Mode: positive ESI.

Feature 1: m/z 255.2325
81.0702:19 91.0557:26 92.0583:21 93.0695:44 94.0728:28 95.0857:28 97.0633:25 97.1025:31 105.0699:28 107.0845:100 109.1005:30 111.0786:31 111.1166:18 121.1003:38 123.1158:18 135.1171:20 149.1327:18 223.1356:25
The ion is C16H31O2+. RT 6.7 min.

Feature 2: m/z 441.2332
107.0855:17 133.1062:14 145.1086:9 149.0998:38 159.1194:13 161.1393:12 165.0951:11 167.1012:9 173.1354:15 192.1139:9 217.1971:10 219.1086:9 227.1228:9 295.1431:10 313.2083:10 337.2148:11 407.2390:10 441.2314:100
By mass alone: 161.1393 C6H17N4O+, 107.0855 C8H11+. RT 6.9 min.

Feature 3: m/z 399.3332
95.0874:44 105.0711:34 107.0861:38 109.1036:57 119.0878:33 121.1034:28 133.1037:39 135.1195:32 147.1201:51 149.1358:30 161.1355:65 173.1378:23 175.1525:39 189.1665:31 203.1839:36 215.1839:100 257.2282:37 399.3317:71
By mass alone: 107.0861 C8H11+, 105.0711 C8H9+. RT 6.9 min.

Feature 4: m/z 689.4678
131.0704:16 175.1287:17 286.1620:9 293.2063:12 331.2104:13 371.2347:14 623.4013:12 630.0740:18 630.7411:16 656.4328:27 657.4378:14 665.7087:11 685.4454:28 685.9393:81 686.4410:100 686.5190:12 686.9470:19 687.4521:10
Mass differences fit CH4O to 657.4378. RT 8.2 min.

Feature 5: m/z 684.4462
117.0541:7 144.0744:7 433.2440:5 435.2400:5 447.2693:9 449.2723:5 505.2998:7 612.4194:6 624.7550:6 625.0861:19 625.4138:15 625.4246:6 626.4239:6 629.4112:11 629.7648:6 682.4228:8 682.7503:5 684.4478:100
By mass alone: 117.0541 C5H9O3+. RT 8.6 min.

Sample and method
Source: Mus musculus
Acquired on: maXis
Treatment stage: Post-treatment
Material: feces
Method: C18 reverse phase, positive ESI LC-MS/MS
Treatment: pHMO in drinking water
Time: day after treatment: d14
MassIVE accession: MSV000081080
